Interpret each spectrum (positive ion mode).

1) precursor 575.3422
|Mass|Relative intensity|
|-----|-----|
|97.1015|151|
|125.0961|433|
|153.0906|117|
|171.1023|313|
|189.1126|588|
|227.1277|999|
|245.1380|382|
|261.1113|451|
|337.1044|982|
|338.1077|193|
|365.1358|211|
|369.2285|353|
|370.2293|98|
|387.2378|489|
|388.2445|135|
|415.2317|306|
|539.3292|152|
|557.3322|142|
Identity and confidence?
Best ion formula, uncertain: C29H51O11+. RT = 5.7 min.
Peaks: 97.1015 C7H13+ | 125.0961 C8H13O+ | 153.0906 C9H13O2+ | 171.1023 C9H15O3+ | 189.1126 C9H17O4+ | 227.1277 C12H19O4+ | 245.1380 C12H21O5+ | 261.1113 C15H17O4+ | 369.2285 C20H33O6+ | 387.2378 C20H35O7+ loss of C9H16O4 | 415.2317 C21H35O8+ loss of C8H16O3 | 557.3322 C29H49O10+ loss of H2O

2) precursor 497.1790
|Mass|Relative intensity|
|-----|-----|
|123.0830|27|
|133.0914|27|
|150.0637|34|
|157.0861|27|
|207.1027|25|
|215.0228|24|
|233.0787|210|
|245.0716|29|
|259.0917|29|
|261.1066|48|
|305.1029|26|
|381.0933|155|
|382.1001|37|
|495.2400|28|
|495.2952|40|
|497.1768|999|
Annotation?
Ion C25H30NaO9+, likely [M+Na]+ of C25H30O9; structure open. Likely class: Benzene and substituted derivatives. RT = 5.6 min.
Peaks: 157.0861 C8H13O3+ | 207.1027 C12H15O3+ | 259.0917 C13H16NaO4+ | 381.0933 C19H18NaO7+ loss of C6H12O2 | 497.1768 C25H30NaO9+ precursor

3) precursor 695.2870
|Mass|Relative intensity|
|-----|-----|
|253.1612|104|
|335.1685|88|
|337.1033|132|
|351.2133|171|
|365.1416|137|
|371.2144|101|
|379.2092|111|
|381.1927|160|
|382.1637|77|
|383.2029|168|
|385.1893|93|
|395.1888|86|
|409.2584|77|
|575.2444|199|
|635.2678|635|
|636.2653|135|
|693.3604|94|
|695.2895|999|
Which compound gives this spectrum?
Ion C32H48NaO15+, likely [M+Na]+ of C32H48O15; structure open. RT = 5.5 min.
Peaks: 253.1612 C18H21O+ | 385.1893 C19H29O8+ | 635.2678 C30H44NaO13+ loss of C2H4O2 | 695.2895 C32H48NaO15+ precursor

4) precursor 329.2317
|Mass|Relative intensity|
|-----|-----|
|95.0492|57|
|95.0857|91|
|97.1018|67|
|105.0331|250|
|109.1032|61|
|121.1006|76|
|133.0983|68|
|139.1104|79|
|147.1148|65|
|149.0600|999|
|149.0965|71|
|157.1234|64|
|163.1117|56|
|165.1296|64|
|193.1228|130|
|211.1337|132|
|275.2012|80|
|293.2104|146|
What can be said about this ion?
Ion C18H33O5+, likely [M+H]+ of C18H32O5; structure open. RT = 5.0 min.
Peaks: 95.0492 C6H7O+ | 95.0857 C7H11+ | 97.1018 C7H13+ | 105.0331 C7H5O+ | 109.1032 C8H13+ | 121.1006 C9H13+ | 139.1104 C9H15O+ loss of C9H18O4 | 149.0600 C9H9O2+ loss of C9H24O3 | 149.0965 C10H13O+ loss of C8H20O4 | 157.1234 C9H17O2+ loss of C9H16O3 | 163.1117 C11H15O+ loss of C7H18O4 | 165.1296 C11H17O+ loss of C7H16O4 | 211.1337 C12H19O3+ loss of C6H14O2 | 275.2012 C18H27O2+ loss of 3 H2O | 293.2104 C18H29O3+ loss of 2 H2O

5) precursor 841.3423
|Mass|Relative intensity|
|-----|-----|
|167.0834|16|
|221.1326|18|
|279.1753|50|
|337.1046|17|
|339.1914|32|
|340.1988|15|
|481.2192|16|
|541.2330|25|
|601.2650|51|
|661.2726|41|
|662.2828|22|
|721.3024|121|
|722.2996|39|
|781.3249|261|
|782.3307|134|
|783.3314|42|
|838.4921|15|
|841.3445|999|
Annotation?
Precursor loses C2H4O2 to 781.3249, C6H12O6 to 661.2726. RT = 5.7 min

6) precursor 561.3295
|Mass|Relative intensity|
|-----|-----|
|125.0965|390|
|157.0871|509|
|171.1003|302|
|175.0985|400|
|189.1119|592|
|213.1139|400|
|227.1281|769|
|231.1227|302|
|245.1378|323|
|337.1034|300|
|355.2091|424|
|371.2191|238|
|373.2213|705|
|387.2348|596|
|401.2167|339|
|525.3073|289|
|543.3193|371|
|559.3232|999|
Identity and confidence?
Best ion formula, uncertain: C28H49O11+. This scan alone may not settle the call. RT = 5.5 min.
Peaks: 125.0965 C8H13O+ | 157.0871 C8H13O3+ | 171.1003 C9H15O3+ | 175.0985 C8H15O4+ | 189.1119 C9H17O4+ | 213.1139 C11H17O4+ | 227.1281 C12H19O4+ | 231.1227 C11H19O5+ | 245.1378 C12H21O5+ | 355.2091 C19H31O6+ | 373.2213 C19H33O7+ loss of C9H16O4 | 387.2348 C20H35O7+ loss of C8H14O4 | 401.2167 C20H33O8+ loss of C8H16O3 | 525.3073 C28H45O9+ loss of 2 H2O | 543.3193 C28H47O10+ loss of H2O

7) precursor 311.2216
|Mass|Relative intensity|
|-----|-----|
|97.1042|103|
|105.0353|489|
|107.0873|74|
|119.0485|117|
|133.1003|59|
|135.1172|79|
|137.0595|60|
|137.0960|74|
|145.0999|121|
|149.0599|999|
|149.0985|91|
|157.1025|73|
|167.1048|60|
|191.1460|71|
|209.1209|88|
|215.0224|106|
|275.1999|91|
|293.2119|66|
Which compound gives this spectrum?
Ion formula C18H31O4+; adduct and structure open. This scan alone may not settle the call. RT = 5.5 min.
Peaks: 105.0353 C7H5O+ | 107.0873 C8H11+ | 119.0485 C8H7O+ loss of C10H24O3 | 133.1003 C10H13+ loss of C8H18O4 | 135.1172 C10H15+ loss of C8H16O4 | 137.0595 C8H9O2+ loss of C10H22O2 | 137.0960 C9H13O+ loss of C9H18O3 | 145.0999 C11H13+ loss of C7H18O4 | 149.0599 C9H9O2+ loss of C9H22O2 | 157.1025 C12H13+ loss of C6H18O4 | 275.1999 C18H27O2+ loss of 2 H2O | 293.2119 C18H29O3+ loss of H2O

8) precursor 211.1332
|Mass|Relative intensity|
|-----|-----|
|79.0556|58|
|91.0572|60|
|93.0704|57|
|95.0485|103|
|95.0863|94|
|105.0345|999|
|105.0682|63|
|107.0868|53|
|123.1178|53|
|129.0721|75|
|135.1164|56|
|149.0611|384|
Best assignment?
Ion C12H19O3+, likely [M+H]+ of C12H18O3; structure open. RT = 5.0 min.
Peaks: 79.0556 C6H7+ loss of C6H12O3 | 93.0704 C7H9+ loss of C5H10O3 | 95.0485 C6H7O+ loss of C6H12O2 | 95.0863 C7H11+ loss of C5H8O3 | 105.0345 C7H5O+ loss of C5H14O2 | 105.0682 C8H9+ loss of C4H10O3 | 107.0868 C8H11+ loss of C4H8O3 | 123.1178 C9H15+ loss of C3H4O3 | 135.1164 C10H15+ loss of C2H4O3 | 149.0611 C9H9O2+ loss of C3H10O

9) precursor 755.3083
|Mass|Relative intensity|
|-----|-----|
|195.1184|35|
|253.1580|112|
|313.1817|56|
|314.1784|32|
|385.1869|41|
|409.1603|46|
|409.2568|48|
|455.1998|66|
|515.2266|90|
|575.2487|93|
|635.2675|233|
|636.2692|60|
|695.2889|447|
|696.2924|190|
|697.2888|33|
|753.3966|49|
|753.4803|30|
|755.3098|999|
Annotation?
Best ion formula, uncertain: C34H52NaO17+. RT = 5.5 min.
Peaks: 195.1184 C15H15+ | 455.1998 C24H32NaO7+ | 575.2487 C28H40NaO11+ loss of C6H12O6 | 695.2889 C32H48NaO15+ loss of C2H4O2 | 755.3098 C34H52NaO17+ precursor

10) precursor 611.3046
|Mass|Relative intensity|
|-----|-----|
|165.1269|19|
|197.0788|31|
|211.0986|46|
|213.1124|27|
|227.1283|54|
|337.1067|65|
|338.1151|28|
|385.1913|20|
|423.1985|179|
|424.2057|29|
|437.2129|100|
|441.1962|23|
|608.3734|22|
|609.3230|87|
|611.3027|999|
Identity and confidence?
Best ion formula, uncertain: C29H48NaO12+. RT = 5.6 min.
Peaks: 197.0788 C8H14NaO4+ | 211.0986 C11H15O4+ | 611.3027 C29H48NaO12+ precursor

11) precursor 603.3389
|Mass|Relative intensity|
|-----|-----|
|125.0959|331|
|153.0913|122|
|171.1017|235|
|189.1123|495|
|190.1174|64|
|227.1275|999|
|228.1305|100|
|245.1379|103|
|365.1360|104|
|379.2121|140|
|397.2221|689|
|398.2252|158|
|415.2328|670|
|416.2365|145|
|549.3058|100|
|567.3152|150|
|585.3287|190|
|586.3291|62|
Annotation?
Best ion formula, uncertain: C30H51O12+. RT = 5.8 min.
Peaks: 125.0959 C8H13O+ | 153.0913 C9H13O2+ | 171.1017 C9H15O3+ | 189.1123 C9H17O4+ | 227.1275 C12H19O4+ | 245.1379 C12H21O5+ | 379.2121 C21H31O6+ | 397.2221 C21H33O7+ | 415.2328 C21H35O8+ loss of C9H16O4 | 549.3058 C30H45O9+ loss of 3 H2O | 567.3152 C30H47O10+ loss of 2 H2O | 585.3287 C30H49O11+ loss of H2O

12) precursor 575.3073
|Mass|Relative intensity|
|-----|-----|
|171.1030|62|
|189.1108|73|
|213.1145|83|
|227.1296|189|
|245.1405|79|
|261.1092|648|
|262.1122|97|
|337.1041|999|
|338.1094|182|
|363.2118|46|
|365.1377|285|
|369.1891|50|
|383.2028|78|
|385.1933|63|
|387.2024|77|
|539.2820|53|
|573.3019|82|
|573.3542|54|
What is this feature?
Best ion formula, uncertain: C28H47O12+. This scan alone may not settle the call. Some main peaks are unassigned, so the spectrum may be mixed. RT = 5.5 min

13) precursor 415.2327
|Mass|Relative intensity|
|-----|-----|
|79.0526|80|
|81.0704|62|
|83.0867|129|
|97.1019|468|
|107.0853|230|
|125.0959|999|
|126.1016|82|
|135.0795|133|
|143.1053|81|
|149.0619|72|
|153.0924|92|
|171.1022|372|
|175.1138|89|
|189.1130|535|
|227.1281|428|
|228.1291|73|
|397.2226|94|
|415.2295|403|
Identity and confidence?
Best ion formula, uncertain: C21H35O8+. RT = 4.9 min.
Peaks: 79.0526 C6H7+ | 81.0704 C6H9+ | 83.0867 C6H11+ | 97.1019 C7H13+ | 107.0853 C8H11+ | 125.0959 C8H13O+ | 135.0795 C9H11O+ | 143.1053 C8H15O2+ | 149.0619 C9H9O2+ | 153.0924 C9H13O2+ | 171.1022 C9H15O3+ | 175.1138 C12H15O+ | 189.1130 C9H17O4+ | 227.1281 C12H19O4+ loss of C9H16O4 | 397.2226 C21H33O7+ loss of H2O | 415.2295 C21H35O8+ precursor

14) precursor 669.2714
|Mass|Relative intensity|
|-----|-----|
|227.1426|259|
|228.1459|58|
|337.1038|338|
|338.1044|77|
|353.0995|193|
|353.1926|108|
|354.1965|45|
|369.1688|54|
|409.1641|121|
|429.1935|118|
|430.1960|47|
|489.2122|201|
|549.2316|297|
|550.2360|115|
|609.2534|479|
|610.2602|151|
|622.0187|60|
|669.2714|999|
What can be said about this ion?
Best ion formula, uncertain: C30H46NaO15+. RT = 5.3 min.
Peaks: 369.1688 C20H26NaO5+ | 409.1641 C15H30NaO11+ | 489.2122 C24H34NaO9+ loss of C6H12O6 | 609.2534 C28H42NaO13+ loss of C2H4O2 | 669.2714 C30H46NaO15+ precursor

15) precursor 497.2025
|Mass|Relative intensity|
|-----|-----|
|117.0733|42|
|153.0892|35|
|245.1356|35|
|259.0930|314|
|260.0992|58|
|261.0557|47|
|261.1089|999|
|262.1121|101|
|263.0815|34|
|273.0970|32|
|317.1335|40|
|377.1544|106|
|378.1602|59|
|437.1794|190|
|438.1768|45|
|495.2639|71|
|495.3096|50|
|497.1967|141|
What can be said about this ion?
Best ion formula, uncertain: C22H34NaO11+. This scan alone may not settle the call. RT = 4.8 min.
Peaks: 259.0930 C13H16NaO4+ | 261.1089 C13H18NaO4+ | 377.1544 C18H26NaO7+ loss of C4H8O4 | 437.1794 C20H30NaO9+ loss of C2H4O2 | 497.1967 C22H34NaO11+ precursor

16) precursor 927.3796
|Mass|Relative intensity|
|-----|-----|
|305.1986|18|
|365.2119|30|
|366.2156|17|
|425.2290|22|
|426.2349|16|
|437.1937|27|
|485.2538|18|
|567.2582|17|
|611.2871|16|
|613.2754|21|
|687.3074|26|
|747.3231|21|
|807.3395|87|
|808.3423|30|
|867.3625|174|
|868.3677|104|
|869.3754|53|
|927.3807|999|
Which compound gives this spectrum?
Precursor loses C2H4O2 to 867.3625, C6H12O6 to 747.3231. RT = 5.9 min

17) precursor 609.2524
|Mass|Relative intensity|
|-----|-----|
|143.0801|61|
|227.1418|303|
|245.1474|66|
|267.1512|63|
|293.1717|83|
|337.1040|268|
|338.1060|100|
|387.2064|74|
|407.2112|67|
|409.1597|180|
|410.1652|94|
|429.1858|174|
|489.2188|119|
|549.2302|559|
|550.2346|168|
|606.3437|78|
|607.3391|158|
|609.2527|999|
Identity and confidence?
Ion formula C28H42NaO13+; adduct and structure open. This scan alone may not settle the call. RT = 5.3 min

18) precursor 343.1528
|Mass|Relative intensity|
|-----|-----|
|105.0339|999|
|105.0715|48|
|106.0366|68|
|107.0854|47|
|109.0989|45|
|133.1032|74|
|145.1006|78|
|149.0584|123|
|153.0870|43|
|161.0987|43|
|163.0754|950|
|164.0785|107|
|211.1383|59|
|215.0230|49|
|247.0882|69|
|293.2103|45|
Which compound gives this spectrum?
Tentatively Di(propylene glycol) dibenzoate, CC(COCC(C)OC(=O)c1ccccc1)OC(=O)c1ccccc1 (C20H22O5, [M+H]+). RT = 5.0 min.
Peaks: 105.0339 C7H5O+ | 105.0715 C8H9+ | 107.0854 C8H11+ | 133.1032 C10H13+ | 145.1006 C11H13+ loss of C9H10O5 | 149.0584 C9H9O2+ loss of C11H14O3 | 163.0754 C10H11O2+ loss of C10H12O3
Possible structures for C20H22O5 [M+H]+ (probability): Di(propylene glycol) dibenzoate, CC(COCC(C)OC(=O)c1ccccc1)OC(=O)c1ccccc1: 59% | 2-(2-benzoyloxypropoxy)propyl benzoate, CC(COC(=O)c1ccccc1)OCC(C)OC(=O)c1ccccc1: 11% | 3-(3-benzoyloxypropoxy)propyl benzoate, O=C(OCCCOCCCOC(=O)c1ccccc1)c1ccccc1: 10% | 2-(1-benzoyloxypropan-2-yloxy)propyl benzoate, CC(COC(=O)c1ccccc1)OC(C)COC(=O)c1ccccc1: 9% | not listed: 11%

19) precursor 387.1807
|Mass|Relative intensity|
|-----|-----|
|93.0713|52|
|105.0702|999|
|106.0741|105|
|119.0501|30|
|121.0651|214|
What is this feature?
Tentatively Cc1ccc(C2OC3COC(c4ccc(C)cc4)OC3C(C(O)CO)O2)cc1 (C22H26O6, [M+H]+). RT = 5.3 min.
Peaks: 93.0713 C7H9+ | 105.0702 C8H9+ | 121.0651 C8H9O+
Possible structures for C22H26O6 [M+H]+ (probability): Cc1ccc(C2OC3COC(c4ccc(C)cc4)OC3C(C(O)CO)O2)cc1: 51% | Cc1ccc(C2OCC(C3OC(c4ccc(C)cc4)OC3C(O)CO)O2)cc1: 5% | Cc1ccc(C2OCC(C(O)C(O)C3COC(c4ccc(C)cc4)O3)O2)cc1: 4% | not listed: 40%

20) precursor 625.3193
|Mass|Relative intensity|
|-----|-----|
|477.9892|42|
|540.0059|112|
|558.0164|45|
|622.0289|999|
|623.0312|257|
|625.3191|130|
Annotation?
Best ion formula, uncertain: C30H50NaO12+. This scan alone may not settle the call. Some main peaks are unassigned, so the spectrum may be mixed. RT = 5.8 min

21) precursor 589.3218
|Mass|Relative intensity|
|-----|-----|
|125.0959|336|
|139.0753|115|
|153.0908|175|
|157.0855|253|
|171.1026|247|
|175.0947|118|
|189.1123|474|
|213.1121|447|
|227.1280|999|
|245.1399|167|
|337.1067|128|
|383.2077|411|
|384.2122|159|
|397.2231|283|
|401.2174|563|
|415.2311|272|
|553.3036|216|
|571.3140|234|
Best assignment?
Best ion formula, uncertain: C29H49O12+. RT = 5.6 min.
Peaks: 125.0959 C8H13O+ | 139.0753 C8H11O2+ | 153.0908 C9H13O2+ | 157.0855 C8H13O3+ | 171.1026 C9H15O3+ | 189.1123 C9H17O4+ | 213.1121 C11H17O4+ | 227.1280 C12H19O4+ | 245.1399 C12H21O5+ | 383.2077 C20H31O7+ | 397.2231 C21H33O7+ loss of C8H16O5 | 401.2174 C20H33O8+ loss of C9H16O4 | 415.2311 C21H35O8+ loss of C8H14O4 | 553.3036 C29H45O10+ loss of 2 H2O | 571.3140 C29H47O11+ loss of H2O

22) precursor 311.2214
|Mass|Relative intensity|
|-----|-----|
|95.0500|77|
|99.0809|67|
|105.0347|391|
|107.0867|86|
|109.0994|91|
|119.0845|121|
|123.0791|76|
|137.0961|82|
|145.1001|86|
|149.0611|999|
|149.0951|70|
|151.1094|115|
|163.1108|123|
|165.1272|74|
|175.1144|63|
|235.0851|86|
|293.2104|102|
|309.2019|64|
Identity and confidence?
Ion C18H31O4+, likely [M+H]+ of C18H30O4; structure open. RT = 4.9 min.
Peaks: 95.0500 C6H7O+ | 99.0809 C6H11O+ | 105.0347 C7H5O+ | 107.0867 C8H11+ | 119.0845 C9H11+ loss of C9H20O4 | 123.0791 C8H11O+ loss of C10H20O3 | 137.0961 C9H13O+ loss of C9H18O3 | 145.1001 C11H13+ loss of C7H18O4 | 149.0611 C9H9O2+ loss of C9H22O2 | 149.0951 C10H13O+ loss of C8H18O3 | 163.1108 C11H15O+ loss of C7H16O3 | 165.1272 C11H17O+ loss of C7H14O3 | 293.2104 C18H29O3+ loss of H2O

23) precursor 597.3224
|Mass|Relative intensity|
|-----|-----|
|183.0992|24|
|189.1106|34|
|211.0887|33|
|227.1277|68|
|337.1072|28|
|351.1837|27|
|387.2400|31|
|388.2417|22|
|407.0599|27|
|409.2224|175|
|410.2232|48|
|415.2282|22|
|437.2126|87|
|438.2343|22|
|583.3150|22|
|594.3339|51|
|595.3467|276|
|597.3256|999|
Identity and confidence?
Ion formula C29H50NaO11+; adduct and structure open. RT = 5.7 min.
Peaks: 183.0992 C8H16NaO3+ | 189.1106 C9H17O4+ | 337.1072 C11H22NaO10+ | 351.1837 C19H27O6+ | 415.2282 C19H36NaO8+ loss of C10H14O3 | 437.2126 C21H34NaO8+ loss of C8H16O3 | 583.3150 C28H48NaO11+ loss of CH2 | 597.3256 C29H50NaO11+ precursor

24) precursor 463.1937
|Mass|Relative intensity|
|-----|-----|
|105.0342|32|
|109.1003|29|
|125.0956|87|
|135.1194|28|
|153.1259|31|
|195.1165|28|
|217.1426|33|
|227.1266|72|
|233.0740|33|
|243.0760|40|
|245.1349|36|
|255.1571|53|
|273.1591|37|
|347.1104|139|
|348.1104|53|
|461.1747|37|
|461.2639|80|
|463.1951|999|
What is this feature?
Best ion formula, uncertain: C22H32NaO9+. This scan alone may not settle the call. RT = 5.4 min.
Peaks: 105.0342 C7H5O+ | 217.1426 C11H21O4+ | 347.1104 C16H20NaO7+ loss of C6H12O2 | 463.1951 C22H32NaO9+ precursor

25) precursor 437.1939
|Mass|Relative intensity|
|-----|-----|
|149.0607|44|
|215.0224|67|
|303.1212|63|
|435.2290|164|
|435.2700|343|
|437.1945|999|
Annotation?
Best ion formula, uncertain: C24H30NaO6+. This scan alone may not settle the call. RT = 5.8 min

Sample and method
Organism: Homo sapiens
Acquired on: maXis
Preparation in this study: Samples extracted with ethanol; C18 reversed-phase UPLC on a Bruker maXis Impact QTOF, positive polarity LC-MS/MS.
Clinical group: healthy late preterm infant
Material: skin swab
Method: C18 RP-UPLC maXis Impact positive mode
Tags: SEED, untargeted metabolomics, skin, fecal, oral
